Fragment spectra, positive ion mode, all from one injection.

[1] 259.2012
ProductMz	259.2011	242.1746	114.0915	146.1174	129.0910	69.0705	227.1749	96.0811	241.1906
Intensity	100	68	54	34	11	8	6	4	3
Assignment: Ion C13H27N2O3+, likely [M+H]+ of C13H26N2O3; structure open. Class: Fatty Acyls. Estimated probability 0.98. It comes off at 2.7 min.
Peak formulas, by exact mass: 259.2011 C13H27N2O3+ (precursor); 146.1174 C7H16NO2+; 129.0910 C7H13O2+; 114.0915 C6H12NO+; 96.0811 C6H10N+; 69.0705 C5H9+
Structure candidates for C13H26N2O3 [M+H]+, most likely first: methyl 6-(6-aminohexanoylamino)hexanoate, COC(=O)CCCCCNC(=O)CCCCCN (in silico), p=21%; other, p=79%

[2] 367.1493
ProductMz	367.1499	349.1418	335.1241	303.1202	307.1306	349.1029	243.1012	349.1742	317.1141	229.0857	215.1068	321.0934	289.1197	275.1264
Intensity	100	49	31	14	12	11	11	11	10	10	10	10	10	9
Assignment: Tentative composition C17H23N2O7+. Estimated probability 0.75. It comes off at 2.8 min.
Peak formulas, by exact mass: 367.1499 C17H23N2O7+ (precursor); 335.1241 C16H19N2O6+ loss of CH4O; 317.1141 C16H17N2O5+ loss of CH6O2; 307.1306 C15H19N2O5+ loss of C2H4O2; 303.1202 C12H19N2O7+ loss of C5H4; 289.1197 C15H17N2O4+ loss of C2H6O3; 243.1012 C15H15O3+; 229.0857 C14H13O3+; 215.1068 C14H15O2+

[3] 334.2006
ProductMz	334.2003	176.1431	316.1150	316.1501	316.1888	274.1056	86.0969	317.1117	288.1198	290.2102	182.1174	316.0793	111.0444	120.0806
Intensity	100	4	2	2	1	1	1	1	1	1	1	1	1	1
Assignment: Ion C19H28NO4+, likely [M+H]+ of C19H27NO4; structure open. It comes off at 2.8 min.

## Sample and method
Source given for the study: environmental samples
Acquired on: QExactive+
Sample metadata: material: seawater DOM extract (SPE PPL) mixed with algal extract; treatment: marine DOM only
Study: DOM LCMS Interlab Ring Trial - Lab 9
Keywords: Interlab DOM LCMS ring trial
Repository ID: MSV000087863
